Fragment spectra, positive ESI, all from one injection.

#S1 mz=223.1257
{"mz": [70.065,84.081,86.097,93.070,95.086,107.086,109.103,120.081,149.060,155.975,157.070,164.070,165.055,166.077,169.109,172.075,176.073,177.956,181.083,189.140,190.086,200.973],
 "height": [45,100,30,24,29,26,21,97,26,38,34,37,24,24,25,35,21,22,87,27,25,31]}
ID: Low-mass fragments fit 120.081 C8H10N+, 107.086 C8H11+, 95.086 C7H11+, 93.070 C7H9+, 86.097 C5H12N+, 84.081 C5H10N+, 70.065 C4H8N+. Often a marker: 120.081 (phenylalanine immonium), 86.097 (leucine or isoleucine immonium), 84.081 (lysine or pipecolate immonium); isomers are possible. No confident formula. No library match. RT = 119 s

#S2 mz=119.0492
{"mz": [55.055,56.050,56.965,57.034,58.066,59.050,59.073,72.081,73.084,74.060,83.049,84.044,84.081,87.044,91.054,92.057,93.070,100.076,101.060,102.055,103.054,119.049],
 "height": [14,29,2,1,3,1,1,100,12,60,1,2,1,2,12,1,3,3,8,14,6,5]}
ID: Best ion formula, uncertain: C8H7O+. Possibly formed in the source. Much of the strong signal is not assigned to this ion. RT = 28 s

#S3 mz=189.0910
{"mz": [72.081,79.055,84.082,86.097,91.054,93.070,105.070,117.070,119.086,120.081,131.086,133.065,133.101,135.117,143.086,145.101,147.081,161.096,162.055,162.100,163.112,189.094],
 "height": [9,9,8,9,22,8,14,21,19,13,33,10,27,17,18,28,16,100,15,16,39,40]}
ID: Losses from the precursor: CO to 161.096, C2H2O to 147.081, CO2 to 145.101, CH2O2 to 143.086. Low-mass fragments fit 145.101 C11H13+, 143.086 C11H11+, 133.101 C10H13+, 131.086 C10H11+, 120.081 C8H10N+, 119.086 C9H11+, 117.070 C9H9+, 105.070 C8H9+, 93.070 C7H9+, 91.054 C7H7+, 86.097 C5H12N+, 84.082 C5H10N+, 79.055 C6H7+, 72.081 C4H10N+. Often a marker: 91.054 (benzyl or tropylium); isomers are possible. No confident formula. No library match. RT = 144 s

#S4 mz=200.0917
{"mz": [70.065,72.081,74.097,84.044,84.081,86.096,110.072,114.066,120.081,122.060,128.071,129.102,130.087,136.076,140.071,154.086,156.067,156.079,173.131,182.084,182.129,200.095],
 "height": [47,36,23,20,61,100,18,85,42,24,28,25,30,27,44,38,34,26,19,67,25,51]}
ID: Losses from the precursor: CH2O2 to 154.086, C2H4O2 to 140.071, CH2O2 + H2O to 136.076. Low-mass fragments fit 120.081 C8H10N+, 86.096 C5H12N+, 84.081 C5H10N+, 84.044 C4H6NO+, 74.097 C4H12N+, 72.081 C4H10N+, 70.065 C4H8N+. Often a marker: 120.081 (phenylalanine immonium), 86.096 (leucine or isoleucine immonium), 84.081 (lysine or pipecolate immonium); isomers are possible. No confident formula. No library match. RT = 37 s

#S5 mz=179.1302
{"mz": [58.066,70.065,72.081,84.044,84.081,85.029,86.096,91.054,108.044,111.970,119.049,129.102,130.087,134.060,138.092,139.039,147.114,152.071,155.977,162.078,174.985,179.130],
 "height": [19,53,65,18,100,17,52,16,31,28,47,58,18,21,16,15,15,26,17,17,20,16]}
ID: Best ion formula, uncertain: C9H15N4+. The call may need more than this one scan. RT = 51 s

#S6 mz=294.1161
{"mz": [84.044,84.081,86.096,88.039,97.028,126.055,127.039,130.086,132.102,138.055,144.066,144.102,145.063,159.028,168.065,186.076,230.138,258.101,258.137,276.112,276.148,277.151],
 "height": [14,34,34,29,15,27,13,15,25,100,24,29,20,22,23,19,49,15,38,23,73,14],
 "assignment": ["C4H6NO+","C5H10N+","C5H12N+","C3H6NO2+","C5H5O2+","C6H8NO2+","C6H7O3+","C6H12NO2+","C6H14NO2+","C7H8NO2+","C6H10NO3+","C7H14NO2+","","C6H7O5+","C8H10NO3+","C8H12NO4+","","","","","",""]}
ID: [M+H]+ of C11H19NO8; best candidate, uncertain: N-Acetylmuramic Acid, CC(=O)NC1C(O)OC(CO)C(O)C1OC(C)C(=O)O. Class: Organooxygen compounds. RT = 25 s.
Chance of each structure for C11H19NO8 [M+H]+: 0.66 N-Acetylmuramic Acid, CC(=O)NC1C(O)OC(CO)C(O)C1OC(C)C(=O)O | 0.34 other

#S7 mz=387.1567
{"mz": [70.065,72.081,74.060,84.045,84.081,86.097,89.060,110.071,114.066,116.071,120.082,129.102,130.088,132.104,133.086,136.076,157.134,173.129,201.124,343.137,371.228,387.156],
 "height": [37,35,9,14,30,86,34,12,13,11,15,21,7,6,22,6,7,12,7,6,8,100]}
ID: Low-mass fragments fit 116.071 C5H10NO2+, 89.060 C4H9O2+, 86.097 C5H12N+, 84.081 C5H10N+, 84.045 C4H6NO+, 74.060 C3H8NO+, 72.081 C4H10N+, 70.065 C4H8N+. Often a marker: 89.060 (polyethylene glycol unit), 86.097 (leucine or isoleucine immonium), 84.081 (lysine or pipecolate immonium); isomers are possible. No confident formula. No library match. RT = 125 s

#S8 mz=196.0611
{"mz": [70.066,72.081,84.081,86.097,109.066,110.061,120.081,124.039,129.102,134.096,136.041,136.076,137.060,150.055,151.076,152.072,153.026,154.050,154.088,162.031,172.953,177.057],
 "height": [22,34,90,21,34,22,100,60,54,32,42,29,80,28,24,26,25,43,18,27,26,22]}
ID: Best ion formula, uncertain: C9H10NO4+. RT = 86 s

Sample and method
Sample origin: Mus musculus
Acquired on: Q-Exactive
Preparation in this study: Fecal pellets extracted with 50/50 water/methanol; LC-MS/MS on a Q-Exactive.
Sample metadata: setting: On counter; dose: 4 weeks; latitude and longitude as deposited: 32.84 N, 117.26 W; treatment: room air control; medium: high-fat diet; time: collection 1; cage: 12; genotype: LDLR knockout; material: feces; extract: 50/50 water/methanol
Project: Mouse Fecal Metabolites
Keywords: Mouse, Fecal, Feces
Accession: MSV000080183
